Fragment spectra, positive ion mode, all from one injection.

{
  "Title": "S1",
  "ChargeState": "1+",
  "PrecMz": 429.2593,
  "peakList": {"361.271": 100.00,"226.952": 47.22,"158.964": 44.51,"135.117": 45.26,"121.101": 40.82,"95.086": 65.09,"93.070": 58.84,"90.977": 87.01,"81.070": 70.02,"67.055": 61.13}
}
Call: By mass alone: 135.117 C10H15+, 121.101 C9H13+, 95.086 C7H11+, 93.070 C7H9+, 81.070 C6H9+, 67.055 C5H7+. Formula: undetermined. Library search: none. Retention time: 6.3 min.

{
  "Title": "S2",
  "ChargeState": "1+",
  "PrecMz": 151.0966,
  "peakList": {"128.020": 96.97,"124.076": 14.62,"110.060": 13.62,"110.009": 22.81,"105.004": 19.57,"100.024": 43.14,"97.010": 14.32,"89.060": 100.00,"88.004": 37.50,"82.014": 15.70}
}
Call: Tentatively Triethylene glycol, OCCOCCOCCO (C6H14O4, [M+H]+). Some main peaks are unassigned, so the spectrum may be mixed. Retention time: 6.3 min.

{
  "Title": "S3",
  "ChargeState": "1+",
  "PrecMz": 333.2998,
  "peakList": {"225.042": 17.40,"189.006": 17.09,"151.097": [86.13, "C6H15O4+"],"133.086": 14.45,"97.065": [14.26, "C6H9O+"],"95.086": [15.56, "C7H11+"],"95.049": [10.97, "C6H7O+"],"89.060": 100.00,"81.070": [20.48, "C6H9+"],"67.055": [11.45, "C5H7+"]}
}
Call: Likely formula C19H40O4 ([M+H]+, ion C19H41O4+). (p = 0.76). Retention time: 6.3 min.
Ranked candidates for C19H40O4 [M+H]+: 0.49 2-[2-(2-tridecoxyethoxy)ethoxy]ethanol, CCCCCCCCCCCCCOCCOCCOCCO; 0.51 something else

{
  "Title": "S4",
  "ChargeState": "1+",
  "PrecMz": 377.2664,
  "peakList": {"377.266": [100.00, "C21H38NaO4+ (precursor)"],"184.889": 11.13,"113.060": [9.91, "C6H9O2+"],"106.951": 10.98,"95.086": [21.50, "C7H11+"],"93.070": [8.69, "C7H9+"],"90.977": 27.61,"81.070": [14.51, "C6H9+"],"79.054": [8.67, "C6H7+"],"67.055": [12.72, "C5H7+"]}
}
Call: Ion formula probably C21H38NaO4+. Another ion of the same compound would help confirm this. (p = 0.77). Retention time: 6.3 min.

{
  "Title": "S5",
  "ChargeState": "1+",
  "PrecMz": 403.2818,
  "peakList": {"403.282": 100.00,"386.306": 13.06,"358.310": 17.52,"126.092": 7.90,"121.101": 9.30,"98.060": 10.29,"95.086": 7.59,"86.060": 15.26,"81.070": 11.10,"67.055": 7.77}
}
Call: By mass alone: 126.092 C7H12NO+, 121.101 C9H13+, 98.060 C5H8NO+, 95.086 C7H11+, 86.060 C4H8NO+, 81.070 C6H9+, 67.055 C5H7+. Formula: undetermined. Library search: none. Retention time: 6.4 min.

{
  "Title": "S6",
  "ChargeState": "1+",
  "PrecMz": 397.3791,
  "peakList": {"352.321": [61.91, "C22H42NO2+ loss of C2H7N"],"336.298": 30.32,"335.294": 100.00,"317.284": 19.89,"123.117": [42.11, "C9H15+"],"109.101": [59.62, "C8H13+"],"95.086": [78.08, "C7H11+"],"81.070": [79.15, "C6H9+"],"67.055": [40.48, "C5H7+"],"57.070": [23.34, "C4H9+"]}
}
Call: Ion formula probably C24H49N2O2+. Another ion of the same compound would help confirm this. (p = 0.70). Retention time: 6.3 min.

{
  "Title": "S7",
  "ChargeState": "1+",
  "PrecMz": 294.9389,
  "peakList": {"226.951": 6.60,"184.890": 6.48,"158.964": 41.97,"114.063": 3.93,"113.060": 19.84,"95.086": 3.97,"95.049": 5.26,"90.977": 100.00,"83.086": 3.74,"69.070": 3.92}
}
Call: Reads as inorganic or metal-containing ion. (p = 0.80). Retention time: 6.4 min.

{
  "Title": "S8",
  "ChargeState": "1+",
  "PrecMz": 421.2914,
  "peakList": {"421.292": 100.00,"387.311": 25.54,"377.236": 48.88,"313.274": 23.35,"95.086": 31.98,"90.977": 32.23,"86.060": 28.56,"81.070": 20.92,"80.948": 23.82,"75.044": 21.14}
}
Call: By mass alone: 95.086 C7H11+, 86.060 C4H8NO+, 81.070 C6H9+, 75.044 C3H7O2+. Formula: undetermined. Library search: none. Retention time: 6.3 min.

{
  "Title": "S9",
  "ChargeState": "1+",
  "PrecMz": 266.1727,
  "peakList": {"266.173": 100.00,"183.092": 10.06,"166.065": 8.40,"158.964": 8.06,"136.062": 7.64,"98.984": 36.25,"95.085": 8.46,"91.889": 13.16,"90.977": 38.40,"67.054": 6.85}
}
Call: The ion is C13H25NNaO3+. Another ion of the same compound would help confirm this. Retention time: 6.4 min.

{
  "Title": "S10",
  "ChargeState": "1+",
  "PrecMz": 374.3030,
  "peakList": {"374.303": [100.00, "C22H41NNaO2+ (precursor)"],"125.021": 1.93,"113.060": [2.00, "C6H9O2+"],"101.060": [1.21, "C5H9O2+"],"97.065": [1.49, "C6H9O+"],"95.085": [1.95, "C7H11+"],"93.070": [1.18, "C7H9+"],"90.977": 2.76,"81.070": [2.01, "C6H9+"],"67.055": [1.50, "C5H7+"]}
}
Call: Ion formula probably C22H41NNaO2+. Another ion of the same compound would help confirm this. (p = 0.82). Retention time: 6.3 min.

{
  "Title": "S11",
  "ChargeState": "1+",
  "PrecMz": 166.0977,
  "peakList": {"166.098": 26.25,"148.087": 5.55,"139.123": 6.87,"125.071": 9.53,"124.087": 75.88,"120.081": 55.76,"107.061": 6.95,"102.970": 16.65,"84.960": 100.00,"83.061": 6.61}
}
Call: Likely formula C8H11N3O ([M+H]+, ion C8H12N3O+). Retention time: 6.4 min.

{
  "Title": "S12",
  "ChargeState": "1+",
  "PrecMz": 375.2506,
  "peakList": {"375.251": [100.00, "C21H36NaO4+ (precursor)"],"125.021": [7.14, "C4H6NaO3+"],"121.101": [1.56, "C9H13+"],"113.060": [4.45, "C6H9O2+"],"109.065": [1.61, "C7H9O+"],"99.080": [2.78, "C6H11O+"],"95.049": [1.78, "C6H7O+"],"90.977": 10.24,"89.060": 2.04,"71.086": [1.79, "C5H11+"]}
}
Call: Ion formula probably C21H36NaO4+. This scan alone may not settle the call. (p = 0.81). Retention time: 6.4 min.

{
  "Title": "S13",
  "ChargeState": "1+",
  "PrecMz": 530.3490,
  "peakList": {"189.113": [15.61, "C9H17O4+"],"171.102": [19.17, "C9H15O3+"],"153.091": [8.29, "C9H13O2+"],"149.096": [23.10, "C10H13O+"],"134.105": 10.88,"133.102": [100.00, "C10H13+"],"127.076": [5.60, "C7H11O2+"],"111.081": [7.72, "C7H11O+"],"85.065": [9.20, "C5H9O+"],"57.070": [5.23, "C4H9+"]}
}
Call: Likely formula C31H44O6 ([M+NH4]+, ion C31H48NO6+). Class: Benzene and substituted derivatives. (p = 0.89). Retention time: 6.3 min.

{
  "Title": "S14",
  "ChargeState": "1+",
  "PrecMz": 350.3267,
  "peakList": {"335.294": 11.45,"152.100": 6.34,"151.097": [100.00, "C6H15O4+"],"133.086": 13.34,"109.101": [7.62, "C8H13+"],"95.086": [10.85, "C7H11+"],"89.060": 67.38,"81.070": [9.52, "C6H9+"],"67.055": [4.55, "C5H7+"],"57.070": [5.42, "C4H9+"]}
}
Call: [M+NH4]+ of C19H40O4; a weak lead is 2-[2-(2-tridecoxyethoxy)ethoxy]ethanol, CCCCCCCCCCCCCOCCOCCOCCO or something close to it. (p = 0.54). Retention time: 6.3 min.
Ranked candidates for C19H40O4 [M+NH4]+: 0.54 2-[2-(2-tridecoxyethoxy)ethoxy]ethanol, CCCCCCCCCCCCCOCCOCCOCCO; 0.07 2-[2-[2-(11-methyldodecoxy)ethoxy]ethoxy]ethanol, CC(C)CCCCCCCCCCOCCOCCOCCO; 0.39 something else

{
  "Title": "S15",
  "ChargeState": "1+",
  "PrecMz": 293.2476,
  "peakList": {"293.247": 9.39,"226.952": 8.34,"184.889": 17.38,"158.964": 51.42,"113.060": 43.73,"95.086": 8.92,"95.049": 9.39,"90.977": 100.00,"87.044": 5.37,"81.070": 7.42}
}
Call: Ion formula probably C19H33O2+. Some main peaks are unassigned, so the spectrum may be mixed. Retention time: 6.4 min.

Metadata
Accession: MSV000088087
